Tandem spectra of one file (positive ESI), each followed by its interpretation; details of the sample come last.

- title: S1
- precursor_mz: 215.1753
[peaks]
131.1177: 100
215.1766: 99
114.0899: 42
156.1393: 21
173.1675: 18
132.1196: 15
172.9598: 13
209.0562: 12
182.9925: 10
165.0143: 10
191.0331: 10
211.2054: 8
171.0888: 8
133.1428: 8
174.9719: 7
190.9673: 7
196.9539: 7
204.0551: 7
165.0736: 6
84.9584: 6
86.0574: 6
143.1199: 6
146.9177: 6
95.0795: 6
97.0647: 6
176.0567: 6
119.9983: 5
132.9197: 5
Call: Tentative composition C11H23N2O2+. RT = 2.3 min.
Ranked candidates for C11H22N2O2 [M+H]+: N-(4-acetamidobutyl)pentanamide, CCCCC(=O)NCCCCNC(C)=O (in silico): 11%; not listed: 89%

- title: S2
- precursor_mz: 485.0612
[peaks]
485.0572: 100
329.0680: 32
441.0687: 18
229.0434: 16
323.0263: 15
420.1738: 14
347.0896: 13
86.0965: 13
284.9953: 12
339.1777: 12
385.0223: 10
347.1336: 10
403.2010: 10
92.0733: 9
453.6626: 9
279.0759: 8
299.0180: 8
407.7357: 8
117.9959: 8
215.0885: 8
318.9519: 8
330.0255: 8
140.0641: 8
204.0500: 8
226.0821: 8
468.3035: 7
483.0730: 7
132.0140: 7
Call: Precursor loses CO2 to 441.0687. Fragments with one fitting formula: 86.0965 C5H12N+. Formula: undetermined. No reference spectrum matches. RT = 2.7 min

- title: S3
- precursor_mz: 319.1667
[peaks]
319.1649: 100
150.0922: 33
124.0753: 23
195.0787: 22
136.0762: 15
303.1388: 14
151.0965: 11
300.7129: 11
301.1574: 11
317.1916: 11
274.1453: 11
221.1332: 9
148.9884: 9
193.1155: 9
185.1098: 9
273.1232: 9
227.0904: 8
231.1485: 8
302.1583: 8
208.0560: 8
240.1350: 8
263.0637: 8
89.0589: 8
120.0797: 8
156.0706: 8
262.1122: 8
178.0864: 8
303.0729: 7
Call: Precursor loses H2O to 301.1574, CH3NO to 274.1453, C2H6O to 273.1232. Tentative composition C17H23N2O4+. This scan alone may not settle the call. RT = 2.8 min

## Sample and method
Source: Homo sapiens
Mass spectrometer: impact
Preparation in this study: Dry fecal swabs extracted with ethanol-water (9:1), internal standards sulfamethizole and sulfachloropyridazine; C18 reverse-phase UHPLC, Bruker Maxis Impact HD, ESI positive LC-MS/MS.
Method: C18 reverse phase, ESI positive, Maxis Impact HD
Material: feces
Extract: ethanol-water (9:1)
Time: day 24
Clinical group: healthy
Study: Malawi Legume Study
